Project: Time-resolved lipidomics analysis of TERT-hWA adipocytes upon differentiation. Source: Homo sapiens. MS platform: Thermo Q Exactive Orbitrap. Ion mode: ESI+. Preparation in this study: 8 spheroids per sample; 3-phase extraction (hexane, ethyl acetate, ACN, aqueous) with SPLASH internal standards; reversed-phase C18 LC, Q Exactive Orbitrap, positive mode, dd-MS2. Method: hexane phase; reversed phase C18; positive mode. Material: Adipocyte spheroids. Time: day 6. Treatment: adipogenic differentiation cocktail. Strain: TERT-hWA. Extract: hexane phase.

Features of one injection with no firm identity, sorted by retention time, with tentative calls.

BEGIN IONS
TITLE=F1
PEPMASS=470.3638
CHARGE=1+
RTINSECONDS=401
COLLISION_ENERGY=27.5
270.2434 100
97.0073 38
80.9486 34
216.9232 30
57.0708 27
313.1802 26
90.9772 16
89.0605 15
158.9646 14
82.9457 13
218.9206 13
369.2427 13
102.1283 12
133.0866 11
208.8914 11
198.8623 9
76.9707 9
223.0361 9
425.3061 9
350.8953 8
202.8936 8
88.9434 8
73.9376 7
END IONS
Small ions: 133.0866 C6H13O3+, 102.1283 C6H16N+, 89.0605 C4H9O2+. Formula: undetermined. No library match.

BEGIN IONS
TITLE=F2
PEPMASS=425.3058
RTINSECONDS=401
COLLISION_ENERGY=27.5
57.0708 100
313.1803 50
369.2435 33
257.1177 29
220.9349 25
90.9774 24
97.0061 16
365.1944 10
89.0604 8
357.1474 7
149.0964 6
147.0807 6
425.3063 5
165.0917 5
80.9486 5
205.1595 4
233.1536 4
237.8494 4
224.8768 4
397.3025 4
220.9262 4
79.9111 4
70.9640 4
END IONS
C28H41O3+; most likely C28H40O3 as [M+H]+. No structure assigned.
Peak assignments: 425.3063 = C28H41O3+ (precursor) | 369.2435 = C24H33O3+ (C4H8 lost) | 313.1803 = C20H25O3+ | 257.1177 = C16H17O3+ | 205.1595 = C14H21O+ | 165.0917 = C10H13O2+ | 149.0964 = C10H13O+ | 147.0807 = C10H11O+ | 57.0708 = C4H9+

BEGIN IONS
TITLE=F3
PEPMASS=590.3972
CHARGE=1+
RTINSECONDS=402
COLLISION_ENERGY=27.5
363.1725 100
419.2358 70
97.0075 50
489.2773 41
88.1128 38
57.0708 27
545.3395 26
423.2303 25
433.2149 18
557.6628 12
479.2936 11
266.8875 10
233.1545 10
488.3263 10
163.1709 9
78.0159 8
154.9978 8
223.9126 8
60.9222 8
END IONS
Losses from the precursor: C2H7N to 545.3395. Small ions: 88.1128 C5H14N+. Formula: undetermined. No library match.

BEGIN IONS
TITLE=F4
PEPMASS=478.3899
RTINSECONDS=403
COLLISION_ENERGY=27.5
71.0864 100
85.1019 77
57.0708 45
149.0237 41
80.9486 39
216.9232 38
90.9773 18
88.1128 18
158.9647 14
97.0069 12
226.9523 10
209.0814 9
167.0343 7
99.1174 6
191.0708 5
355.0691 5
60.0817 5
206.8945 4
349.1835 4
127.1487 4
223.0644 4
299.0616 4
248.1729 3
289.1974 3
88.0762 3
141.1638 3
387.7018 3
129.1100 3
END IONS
Best ion formula, uncertain: C29H52NO4+.
Ranked candidates for C29H48O4 [M+NH4]+: 1-O-decyl 2-O-undecyl benzene-1,2-dicarboxylate, CCCCCCCCCCCOC(=O)c1ccccc1C(=O)OCCCCCCCCCC, p=0.12 | 2-O-octadecyl 1-O-propyl benzene-1,2-dicarboxylate, CCCCCCCCCCCCCCCCCCOC(=O)c1ccccc1C(=O)OCCC, p=0.03 | other, p=0.85
Peak assignments: 209.0814 = C11H13O4+ | 191.0708 = C11H11O3+ | 167.0343 = C8H7O4+ | 149.0237 = C8H5O3+ | 127.1487 = C9H19+ | 99.1174 = C7H15+ | 85.1019 = C6H13+ | 71.0864 = C5H11+ | 57.0708 = C4H9+

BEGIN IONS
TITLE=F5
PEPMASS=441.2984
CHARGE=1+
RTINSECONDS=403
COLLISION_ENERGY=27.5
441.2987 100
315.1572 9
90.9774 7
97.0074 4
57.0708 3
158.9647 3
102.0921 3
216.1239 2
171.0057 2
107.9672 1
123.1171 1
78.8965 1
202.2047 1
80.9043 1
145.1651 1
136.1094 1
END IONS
Likely Diisononyl phthalate, CC(C)CCCCCCOC(=O)c1ccccc1C(=O)OCCCCCCC(C)C or a close isomer (C26H42O4, [M+Na]+).

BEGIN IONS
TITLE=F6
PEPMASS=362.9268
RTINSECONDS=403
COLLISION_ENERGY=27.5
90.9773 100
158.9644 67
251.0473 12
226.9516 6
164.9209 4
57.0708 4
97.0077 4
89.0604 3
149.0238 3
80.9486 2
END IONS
Likely salt cluster ion: C5H5O10Na6+.

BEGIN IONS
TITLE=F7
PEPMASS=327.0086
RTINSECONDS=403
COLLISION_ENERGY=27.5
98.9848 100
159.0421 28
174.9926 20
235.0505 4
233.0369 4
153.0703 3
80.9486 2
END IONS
Best ion formula, uncertain: C9H19Cl3O4P+.

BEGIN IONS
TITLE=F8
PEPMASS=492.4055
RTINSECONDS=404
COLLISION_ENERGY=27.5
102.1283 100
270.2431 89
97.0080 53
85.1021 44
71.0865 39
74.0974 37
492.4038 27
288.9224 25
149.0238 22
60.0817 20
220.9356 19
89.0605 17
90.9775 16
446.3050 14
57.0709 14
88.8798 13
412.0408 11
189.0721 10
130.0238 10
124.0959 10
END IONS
Best ion formula, uncertain: C30H54NO4+.
Peak assignments: 492.4038 = C30H54NO4+ (precursor) | 270.2431 = C16H32NO2+ | 149.0238 = C8H5O3+ | 85.1021 = C6H13+ | 71.0865 = C5H11+ | 57.0709 = C4H9+

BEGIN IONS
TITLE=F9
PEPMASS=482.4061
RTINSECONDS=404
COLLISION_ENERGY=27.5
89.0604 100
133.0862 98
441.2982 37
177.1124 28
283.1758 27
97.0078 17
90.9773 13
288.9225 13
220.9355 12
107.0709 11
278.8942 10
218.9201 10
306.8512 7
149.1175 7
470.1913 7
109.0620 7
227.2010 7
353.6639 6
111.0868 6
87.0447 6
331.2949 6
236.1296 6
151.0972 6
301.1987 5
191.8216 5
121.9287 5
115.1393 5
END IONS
C25H56NO7+; most likely C25H52O7 as [M+NH4]+. No structure assigned.
Ranked candidates for C25H52O7 [M+NH4]+: CCCCCCCCCCCCCOCCOCCOCCOCCOCCOCCO, p=0.27 | CCCCCCCCCCCC(C)OCCOCCOCCOCCOCCOCCO (in silico), p=0.08 | other, p=0.65
Peak assignments: 283.1758 = C12H27O7+ | 227.2010 = C14H27O2+ | 151.0972 = C6H15O4+ | 149.1175 = C7H17O3+ | 107.0709 = C4H11O3+ | 87.0447 = C4H7O2+

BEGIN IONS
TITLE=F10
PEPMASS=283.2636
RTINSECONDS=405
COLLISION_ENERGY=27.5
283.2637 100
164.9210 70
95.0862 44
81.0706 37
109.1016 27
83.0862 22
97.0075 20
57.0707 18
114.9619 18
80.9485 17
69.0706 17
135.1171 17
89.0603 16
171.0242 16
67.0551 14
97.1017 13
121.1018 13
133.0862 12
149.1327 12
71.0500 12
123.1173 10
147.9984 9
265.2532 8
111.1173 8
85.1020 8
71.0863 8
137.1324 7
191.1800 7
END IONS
C18H35O2+; most likely C18H34O2 as [M+H]+. No structure assigned.
Peak assignments: 283.2637 = C18H35O2+ (precursor) | 265.2532 = C18H33O+ (H2O lost) | 149.1327 = C11H17+ | 137.1324 = C10H17+ | 135.1171 = C10H15+ | 123.1173 = C9H15+ | 121.1018 = C9H13+ | 111.1173 = C8H15+ | 109.1016 = C8H13+ | 97.1017 = C7H13+ | 95.0862 = C7H11+ | 85.1020 = C6H13+ | 83.0862 = C6H11+ | 81.0706 = C6H9+ | 71.0863 = C5H11+ | 71.0500 = C4H7O+ | 69.0706 = C5H9+ | 67.0551 = C5H7+ | 57.0707 = C4H9+

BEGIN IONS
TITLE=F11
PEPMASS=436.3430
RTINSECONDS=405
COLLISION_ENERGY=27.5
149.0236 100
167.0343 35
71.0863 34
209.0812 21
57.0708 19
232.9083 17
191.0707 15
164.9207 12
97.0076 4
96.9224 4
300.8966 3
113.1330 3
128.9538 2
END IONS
[M+NH4]+ of C26H42O4; a weak lead is Diisononyl phthalate, CC(C)CCCCCCOC(=O)c1ccccc1C(=O)OCCCCCCC(C)C or something close to it.
Ranked candidates for C26H42O4 [M+NH4]+: Diisononyl phthalate, CC(C)CCCCCCOC(=O)c1ccccc1C(=O)OCCCCCCC(C)C, p=0.27 | 3-O-pentadecyl 1-O-propyl benzene-1,3-dicarboxylate, CCCCCCCCCCCCCCCOC(=O)c1cccc(C(=O)OCCC)c1, p=0.03 | Dinonyl phthalate, CCCCCCCCCOC(=O)c1ccccc1C(=O)OCCCCCCCCC, p=0.03 | Octyl decyl phthalate, CCCCCCCCCCOC(=O)c1ccccc1C(=O)OCCCCCCCC, p=0.03 | other, p=0.64
Peak assignments: 209.0812 = C11H13O4+ | 191.0707 = C11H11O3+ | 167.0343 = C8H7O4+ | 149.0236 = C8H5O3+ | 71.0863 = C5H11+ | 57.0708 = C4H9+

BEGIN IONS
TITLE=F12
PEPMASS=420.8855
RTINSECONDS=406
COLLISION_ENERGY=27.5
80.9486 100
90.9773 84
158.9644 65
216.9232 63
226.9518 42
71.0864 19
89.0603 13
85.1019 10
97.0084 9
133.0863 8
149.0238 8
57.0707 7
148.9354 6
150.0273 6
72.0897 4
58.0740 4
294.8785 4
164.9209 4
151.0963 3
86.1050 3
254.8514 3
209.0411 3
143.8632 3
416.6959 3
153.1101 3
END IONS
Likely inorganic or metal-containing ion.

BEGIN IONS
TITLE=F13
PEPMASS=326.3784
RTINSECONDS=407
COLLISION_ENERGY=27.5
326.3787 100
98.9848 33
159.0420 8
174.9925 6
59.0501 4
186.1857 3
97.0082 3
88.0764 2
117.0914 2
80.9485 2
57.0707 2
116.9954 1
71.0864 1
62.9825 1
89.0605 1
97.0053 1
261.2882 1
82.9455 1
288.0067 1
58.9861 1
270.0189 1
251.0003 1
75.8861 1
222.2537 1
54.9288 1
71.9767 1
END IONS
Best ion formula, uncertain: C22H48N+. The call may need more than this one scan.

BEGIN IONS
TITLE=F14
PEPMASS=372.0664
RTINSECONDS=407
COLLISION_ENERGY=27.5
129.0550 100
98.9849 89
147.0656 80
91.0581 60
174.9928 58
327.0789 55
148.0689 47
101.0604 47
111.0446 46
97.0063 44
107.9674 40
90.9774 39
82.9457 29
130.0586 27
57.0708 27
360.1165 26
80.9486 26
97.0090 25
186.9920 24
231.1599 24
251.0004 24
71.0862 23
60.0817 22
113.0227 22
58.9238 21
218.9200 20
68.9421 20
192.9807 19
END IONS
Small ions: 147.0656 C6H11O4+, 129.0550 C6H9O3+, 111.0446 C6H7O2+, 101.0604 C5H9O2+, 71.0862 C5H11+. Formula: undetermined. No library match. The spectrum may be mixed.

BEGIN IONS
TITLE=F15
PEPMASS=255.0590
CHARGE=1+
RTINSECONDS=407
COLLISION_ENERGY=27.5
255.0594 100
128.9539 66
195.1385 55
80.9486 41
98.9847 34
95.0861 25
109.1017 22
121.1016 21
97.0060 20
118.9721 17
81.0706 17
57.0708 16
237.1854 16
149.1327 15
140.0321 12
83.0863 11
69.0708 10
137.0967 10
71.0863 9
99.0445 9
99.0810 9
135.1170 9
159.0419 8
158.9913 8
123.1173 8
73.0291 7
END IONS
Small ions: 99.0445 C5H7O2+, 73.0291 C3H5O2+. Formula: undetermined. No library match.

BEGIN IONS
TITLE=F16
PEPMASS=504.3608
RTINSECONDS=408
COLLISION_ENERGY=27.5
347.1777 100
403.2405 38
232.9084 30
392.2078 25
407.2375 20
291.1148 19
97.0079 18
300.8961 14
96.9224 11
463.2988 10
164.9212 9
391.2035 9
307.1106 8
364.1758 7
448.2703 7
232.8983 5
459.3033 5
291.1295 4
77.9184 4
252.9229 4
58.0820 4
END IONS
Tentative formulas, best first: C30H51NO3P+, score 0.14. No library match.

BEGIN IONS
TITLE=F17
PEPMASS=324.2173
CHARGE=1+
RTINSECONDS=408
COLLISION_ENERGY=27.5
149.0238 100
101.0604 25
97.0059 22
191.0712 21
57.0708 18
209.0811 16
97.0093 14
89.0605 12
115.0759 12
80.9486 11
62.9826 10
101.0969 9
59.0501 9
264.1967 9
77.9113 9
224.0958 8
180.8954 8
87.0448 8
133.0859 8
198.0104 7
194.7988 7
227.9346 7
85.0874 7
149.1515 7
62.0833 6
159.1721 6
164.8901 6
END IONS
C18H30NO4+; most likely C18H26O4 as [M+NH4]+. No structure assigned.
Ranked candidates for C18H26O4 [M+NH4]+: 2-O-heptyl 1-O-propyl benzene-1,2-dicarboxylate, CCCCCCCOC(=O)c1ccccc1C(=O)OCCC, p=0.16 | CCCOC(=O)c1ccccc1C(=O)OC(C(C)C)C(C)C, p=0.06 | 4-O-heptyl 1-O-propyl benzene-1,4-dicarboxylate, CCCCCCCOC(=O)c1ccc(C(=O)OCCC)cc1, p=0.05 | 3-O-heptyl 1-O-propyl benzene-1,3-dicarboxylate, CCCCCCCOC(=O)c1cccc(C(=O)OCCC)c1, p=0.03 | other, p=0.70
Peak assignments: 264.1967 = C16H26NO2+ (C2H4O2 lost) | 209.0811 = C11H13O4+ | 149.0238 = C8H5O3+ | 115.0759 = C6H11O2+ | 101.0969 = C6H13O+ | 101.0604 = C5H9O2+ | 87.0448 = C4H7O2+ | 59.0501 = C3H7O+ | 57.0708 = C4H9+

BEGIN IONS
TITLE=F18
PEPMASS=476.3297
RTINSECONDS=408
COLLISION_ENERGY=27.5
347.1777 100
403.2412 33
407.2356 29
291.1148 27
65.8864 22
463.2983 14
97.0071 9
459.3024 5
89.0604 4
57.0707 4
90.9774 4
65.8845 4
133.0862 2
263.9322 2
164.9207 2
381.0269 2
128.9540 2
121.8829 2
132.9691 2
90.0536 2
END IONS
Tentatively bis(2,4-ditert-butylphenyl) hydrogen phosphite, CC(C)(C)c1ccc(OP(O)Oc2ccc(C(C)(C)C)cc2C(C)(C)C)c(C(C)(C)C)c1 (C28H43O3P, [M+NH4]+).
Ranked candidates for C28H43O3P [M+NH4]+: bis(2,4-ditert-butylphenyl) hydrogen phosphite, CC(C)(C)c1ccc(OP(O)Oc2ccc(C(C)(C)C)cc2C(C)(C)C)c(C(C)(C)C)c1, p=0.55 | other, p=0.45
Peak assignments: 403.2412 = C24H36O3P+ (C4H11N lost) | 347.1777 = C20H28O3P+ | 291.1148 = C16H20O3P+ | 57.0707 = C4H9+

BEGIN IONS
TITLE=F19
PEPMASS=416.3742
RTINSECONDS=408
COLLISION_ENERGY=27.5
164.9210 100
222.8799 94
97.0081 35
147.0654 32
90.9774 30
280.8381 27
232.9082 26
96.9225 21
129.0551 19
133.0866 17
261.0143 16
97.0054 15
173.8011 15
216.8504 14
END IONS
Best ion formula, uncertain: C24H50NO4+. A better scan would help confirm this. Much of the strong signal is not assigned to this ion.
